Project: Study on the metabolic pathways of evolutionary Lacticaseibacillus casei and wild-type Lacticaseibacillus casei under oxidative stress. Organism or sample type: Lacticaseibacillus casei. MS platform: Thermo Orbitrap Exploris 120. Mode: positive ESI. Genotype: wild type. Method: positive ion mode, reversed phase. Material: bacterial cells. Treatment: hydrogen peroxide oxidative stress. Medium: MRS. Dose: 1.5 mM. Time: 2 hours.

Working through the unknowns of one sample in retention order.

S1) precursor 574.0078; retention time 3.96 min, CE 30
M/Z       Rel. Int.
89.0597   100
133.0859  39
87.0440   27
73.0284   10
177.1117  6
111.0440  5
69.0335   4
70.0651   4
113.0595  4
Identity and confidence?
Fragments with one fitting formula: 133.0859 C6H13O3+, 111.0440 C6H7O2+, 89.0597 C4H9O2+, 87.0440 C4H7O2+, 73.0284 C3H5O2+. Commonly read as 133.0859 (polyethylene glycol unit), 89.0597 (polyethylene glycol unit), though other structures fit. Formula candidates: C16H17NO20P+ (90% of fragment height). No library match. The spectrum may be mixed.

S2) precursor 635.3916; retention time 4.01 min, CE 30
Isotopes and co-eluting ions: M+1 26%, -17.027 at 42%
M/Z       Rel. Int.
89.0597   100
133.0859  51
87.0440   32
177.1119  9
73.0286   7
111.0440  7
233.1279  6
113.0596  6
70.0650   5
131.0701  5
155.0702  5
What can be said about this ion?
Fragments with one fitting formula: 133.0859 C6H13O3+, 113.0596 C6H9O2+, 111.0440 C6H7O2+, 89.0597 C4H9O2+, 87.0440 C4H7O2+, 73.0286 C3H5O2+, 70.0650 C4H8N+. Commonly read as 133.0859 (polyethylene glycol unit), 89.0597 (polyethylene glycol unit), though other structures fit. Formula: undetermined. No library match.

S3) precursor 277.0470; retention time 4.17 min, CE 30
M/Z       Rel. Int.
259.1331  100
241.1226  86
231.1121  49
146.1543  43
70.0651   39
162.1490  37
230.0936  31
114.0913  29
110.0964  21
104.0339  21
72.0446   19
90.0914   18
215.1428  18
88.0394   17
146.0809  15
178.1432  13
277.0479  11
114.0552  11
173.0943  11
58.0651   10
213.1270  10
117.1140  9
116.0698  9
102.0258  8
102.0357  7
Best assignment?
Fragments with one fitting formula: 146.0809 C6H12NO3+, 114.0913 C6H12NO+, 110.0964 C7H12N+, 104.0339 C3H6NO3+, 88.0394 C3H6NO2+, 72.0446 C3H6NO+, 70.0651 C4H8N+, 58.0651 C3H8N+. Commonly read as 70.0651 (proline immonium), though other structures fit. Formula: undetermined. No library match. The spectrum may be mixed.

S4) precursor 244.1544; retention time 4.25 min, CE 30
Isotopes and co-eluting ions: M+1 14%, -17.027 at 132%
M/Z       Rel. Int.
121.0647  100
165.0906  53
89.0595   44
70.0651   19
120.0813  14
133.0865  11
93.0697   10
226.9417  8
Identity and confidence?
[M+NH4]+ of C12H18O4, probably 2-[2-(2-phenoxyethoxy)ethoxy]ethanol, OCCOCCOCCOc1ccccc1. Class: Phenol ethers. (p = 0.73).
Assigned peaks: 89.0595 = C4H9O2+; 93.0697 = C7H9+; 121.0647 = C8H9O+; 133.0865 = C6H13O3+; 165.0906 = C10H13O2+ loss of C2H9NO2
Candidates for C12H18O4 [M+NH4]+, with the chance of each: 2-[2-(2-phenoxyethoxy)ethoxy]ethanol, OCCOCCOCCOc1ccccc1, p=0.73; something else, p=0.27

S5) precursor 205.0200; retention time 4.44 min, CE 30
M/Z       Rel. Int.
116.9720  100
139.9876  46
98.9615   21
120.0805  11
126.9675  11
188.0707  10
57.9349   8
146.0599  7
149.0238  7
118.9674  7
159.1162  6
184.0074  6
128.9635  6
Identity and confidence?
Likely inorganic or metal-containing ion. (p = 0.65)

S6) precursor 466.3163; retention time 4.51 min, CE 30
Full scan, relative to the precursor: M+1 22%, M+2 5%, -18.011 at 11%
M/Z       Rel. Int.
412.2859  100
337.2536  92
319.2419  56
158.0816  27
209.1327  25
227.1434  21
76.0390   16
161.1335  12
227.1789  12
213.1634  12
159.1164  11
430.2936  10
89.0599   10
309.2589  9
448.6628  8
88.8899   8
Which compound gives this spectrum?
[M+H]+ of C26H43NO6, probably glycocholic acid, CC(CCC(=O)NCC(=O)O)C1CCC2C3C(O)CC4CC(O)CCC4(C)C3CC(O)C12C.

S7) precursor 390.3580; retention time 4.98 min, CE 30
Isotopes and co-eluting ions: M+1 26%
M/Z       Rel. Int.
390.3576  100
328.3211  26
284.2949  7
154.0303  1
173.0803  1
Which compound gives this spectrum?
Tentative composition C22H48NO4+. (p = 0.60).
Assigned peaks: 284.2949 = C18H38NO+; 328.3211 = C20H42NO2+ loss of C2H6O2; 390.3576 = C22H48NO4+ precursor
Candidates for C22H47NO4 [M+H]+, with the chance of each: CCCCCCCCCCCCCCN(CCOCCO)CCOCCO, p=0.26; something else, p=0.74

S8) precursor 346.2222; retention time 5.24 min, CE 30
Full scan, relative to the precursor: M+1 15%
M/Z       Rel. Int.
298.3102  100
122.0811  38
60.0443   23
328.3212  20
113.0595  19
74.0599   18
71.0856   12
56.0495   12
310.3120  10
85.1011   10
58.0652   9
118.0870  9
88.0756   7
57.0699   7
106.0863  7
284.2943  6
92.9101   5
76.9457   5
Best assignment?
Tentative composition C17H32NO6+.

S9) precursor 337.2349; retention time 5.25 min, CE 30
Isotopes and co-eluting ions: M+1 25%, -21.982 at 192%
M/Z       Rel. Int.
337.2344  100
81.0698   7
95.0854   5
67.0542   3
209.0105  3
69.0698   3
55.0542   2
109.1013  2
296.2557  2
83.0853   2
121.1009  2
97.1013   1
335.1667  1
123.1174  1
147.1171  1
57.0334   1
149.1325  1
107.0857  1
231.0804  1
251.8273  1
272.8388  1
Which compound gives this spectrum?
Tentative composition C18H34NaO4+. (p = 0.53).
Assigned peaks: 55.0542 = C4H7+; 57.0334 = C3H5O+; 67.0542 = C5H7+; 69.0698 = C5H9+; 81.0698 = C6H9+; 83.0853 = C6H11+; 95.0854 = C7H11+; 97.1013 = C7H13+; 107.0857 = C8H11+; 109.1013 = C8H13+; 121.1009 = C9H13+; 123.1174 = C9H15+; 147.1171 = C11H15+; 149.1325 = C11H17+; 337.2344 = C18H34NaO4+ precursor

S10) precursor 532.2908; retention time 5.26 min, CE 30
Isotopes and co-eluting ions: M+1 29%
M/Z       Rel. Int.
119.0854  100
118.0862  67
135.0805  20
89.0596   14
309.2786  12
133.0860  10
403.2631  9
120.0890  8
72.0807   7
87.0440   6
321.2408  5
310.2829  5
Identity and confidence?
Formula candidates: C29H42NO8+ (85% of fragment height). Assuming C29H42NO8+: main product ions: 403.2631 C28H35O2+, 309.2786 C20H37O2+, 135.0805 C9H11O+, 119.0854 C9H11+, 87.0440 C4H7O2+. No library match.

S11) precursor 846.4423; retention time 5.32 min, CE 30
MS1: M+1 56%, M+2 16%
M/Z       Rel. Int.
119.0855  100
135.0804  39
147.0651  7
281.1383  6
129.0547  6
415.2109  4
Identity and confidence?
Tentative composition C48H64NO12+. Another ion of the same compound would help confirm this. (p = 0.82).
Assigned peaks: 119.0855 = C9H11+; 129.0547 = C6H9O3+; 135.0804 = C9H11O+; 147.0651 = C6H11O4+; 281.1383 = C15H21O5+; 415.2109 = C24H31O6+

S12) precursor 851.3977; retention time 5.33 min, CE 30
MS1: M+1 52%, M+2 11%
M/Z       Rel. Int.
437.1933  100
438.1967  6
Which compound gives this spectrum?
Tentative composition C48H60NaO12+. Another ion of the same compound would help confirm this. (p = 0.74).
Assigned peaks: 437.1933 = C24H30NaO6+

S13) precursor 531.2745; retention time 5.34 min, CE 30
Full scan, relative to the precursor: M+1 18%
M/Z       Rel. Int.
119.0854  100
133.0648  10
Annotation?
Formula candidates: C33H39O6+ (94% of fragment height). Assuming C33H39O6+: fragments: 133.0648 C9H9O+, 119.0854 C9H11+. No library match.

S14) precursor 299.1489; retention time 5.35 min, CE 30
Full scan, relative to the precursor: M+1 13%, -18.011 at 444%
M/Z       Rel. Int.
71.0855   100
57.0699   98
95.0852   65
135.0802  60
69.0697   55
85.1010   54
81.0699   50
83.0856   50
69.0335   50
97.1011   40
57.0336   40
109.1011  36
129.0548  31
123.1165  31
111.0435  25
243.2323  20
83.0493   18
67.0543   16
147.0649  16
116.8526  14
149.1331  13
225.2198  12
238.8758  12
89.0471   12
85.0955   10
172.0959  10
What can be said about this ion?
Tentative composition C15H23O6+. (p = 0.80).
Assigned peaks: 57.0336 = C3H5O+; 57.0699 = C4H9+; 67.0543 = C5H7+; 69.0335 = C4H5O+; 69.0697 = C5H9+; 71.0855 = C5H11+; 81.0699 = C6H9+; 83.0493 = C5H7O+; 83.0856 = C6H11+; 85.1010 = C6H13+; 95.0852 = C7H11+; 97.1011 = C7H13+; 109.1011 = C8H13+; 111.0435 = C6H7O2+; 123.1165 = C9H15+; 129.0548 = C6H9O3+; 135.0802 = C9H11O+; 147.0649 = C6H11O4+; 149.1331 = C11H17+

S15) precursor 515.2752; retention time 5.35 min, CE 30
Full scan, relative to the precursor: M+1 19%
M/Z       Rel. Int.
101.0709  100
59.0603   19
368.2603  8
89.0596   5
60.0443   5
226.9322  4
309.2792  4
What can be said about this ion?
Fragments with one fitting formula: 101.0709 C4H9N2O+, 59.0603 C2H7N2+. Formula candidates: C28H39N2O7+ (62% of fragment height). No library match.

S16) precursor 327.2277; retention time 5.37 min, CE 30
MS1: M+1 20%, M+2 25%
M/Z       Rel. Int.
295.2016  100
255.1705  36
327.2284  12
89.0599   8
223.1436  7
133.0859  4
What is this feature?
Tentative composition C17H31N2O4+. (p = 0.52).
Assigned peaks: 223.1436 = C12H19N2O2+; 255.1705 = C13H23N2O3+ loss of C4H8O; 295.2016 = C16H27N2O3+ loss of CH4O; 327.2284 = C17H31N2O4+ precursor
